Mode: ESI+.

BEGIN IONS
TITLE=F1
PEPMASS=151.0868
151.0870 100 C8H11N2O+ precursor
95.0604 17 C5H7N2+ (loss of C3H4O)
80.0501 5 C5H6N+ (loss of C3H5NO)
END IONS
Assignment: Tentative composition C8H11N2O+. May be an in-source fragment. Estimated probability 0.89. It comes off at 277 s.

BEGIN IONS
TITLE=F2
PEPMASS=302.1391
120.0812 100 C8H10N+ (loss of C9H10O4)
107.0494 67 C7H7O+ (loss of C10H13NO3)
302.1392 54 C17H20NO4+ precursor
256.1337 7 C16H18NO2+ (loss of CH2O2)
103.0542 6 C8H7+ (loss of C9H13NO4)
150.0919 5 C9H12NO+ (loss of C8H8O3)
91.0546 4 C7H7+
END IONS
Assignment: C17H20NO4+; most likely C17H19NO4 as [M+H]+. No structure assigned. Estimated probability 0.70. It comes off at 286 s.

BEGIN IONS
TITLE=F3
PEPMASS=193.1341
193.1339 100 C11H17N2O+ precursor
150.0792 87
123.0919 14 C7H11N2+ (loss of C4H6O)
82.0657 4 C5H8N+ (loss of C6H9NO)
END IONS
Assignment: C11H17N2O+; most likely C11H16N2O as [M+H]+. No structure assigned. Estimated probability 0.74. It comes off at 453 s.
Ranked candidates for C11H16N2O [M+H]+: Le-pyrrolopyrazine B, CC(C)Cc1ncc2n(c1=O)CCC2, p=0.22; Le-pyrrolopyrazine C, CCC(C)c1ncc2n(c1=O)CCC2, p=0.08; other, p=0.70

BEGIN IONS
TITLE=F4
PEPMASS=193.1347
193.1342 100 C11H17N2O+ precursor
150.0792 67
123.0921 11 C7H11N2+ (loss of C4H6O)
121.0775 5 C7H9N2+ (loss of C4H8O)
94.0535 4
END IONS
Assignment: C11H17N2O+; most likely C11H16N2O as [M+H]+. No structure assigned. Estimated probability 0.74. It comes off at 502 s.
Ranked candidates for C11H16N2O [M+H]+: Le-pyrrolopyrazine B, CC(C)Cc1ncc2n(c1=O)CCC2, p=0.22; Le-pyrrolopyrazine C, CCC(C)c1ncc2n(c1=O)CCC2, p=0.08; other, p=0.70

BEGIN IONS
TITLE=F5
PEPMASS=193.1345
193.1345 100 C11H17N2O+ precursor
150.0791 64
123.0926 13 C7H11N2+ (loss of C4H6O)
95.0608 6 C5H7N2+ (loss of C6H10O)
82.0661 4 C5H8N+ (loss of C6H9NO)
END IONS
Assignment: C11H17N2O+; most likely C11H16N2O as [M+H]+. No structure assigned. Estimated probability 0.74. It comes off at 586 s.
Ranked candidates for C11H16N2O [M+H]+: Le-pyrrolopyrazine B, CC(C)Cc1ncc2n(c1=O)CCC2, p=0.22; Le-pyrrolopyrazine C, CCC(C)c1ncc2n(c1=O)CCC2, p=0.08; other, p=0.70

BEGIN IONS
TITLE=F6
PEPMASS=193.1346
193.1340 100 C11H17N2O+ precursor
150.0795 69
123.0919 16 C7H11N2+ (loss of C4H6O)
95.0605 5 C5H7N2+ (loss of C6H10O)
END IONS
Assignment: C11H17N2O+; most likely C11H16N2O as [M+H]+. No structure assigned. Estimated probability 0.74. It comes off at 676 s.
Ranked candidates for C11H16N2O [M+H]+: Le-pyrrolopyrazine B, CC(C)Cc1ncc2n(c1=O)CCC2, p=0.22; Le-pyrrolopyrazine C, CCC(C)c1ncc2n(c1=O)CCC2, p=0.08; other, p=0.70

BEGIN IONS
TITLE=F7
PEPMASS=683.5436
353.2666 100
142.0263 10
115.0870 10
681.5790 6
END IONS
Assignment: Tentative composition C38H76NaO8+. A better scan would help confirm this. Estimated probability 0.89. It comes off at 870 s.

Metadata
Sample origin: Burkholderia cenocepacia
MS platform: impact II
Preparation in this study: Cultures extracted by ethyl acetate liquid-liquid or C18 SPE; dried extracts in 80% MeOH; Kinetex C18 UHPLC, water/MeCN with formic acid, Bruker Impact II Qq-TOF, positive ESI, data-dependent MS/MS.
Strain: K56-2
Time: 48 h
Medium: SCFM2
Treatment: vehicle (DMSO)
Extract: C18 solid-phase extraction
Study: Burkholderia trimethoprim SCFM2vsLB
Tags: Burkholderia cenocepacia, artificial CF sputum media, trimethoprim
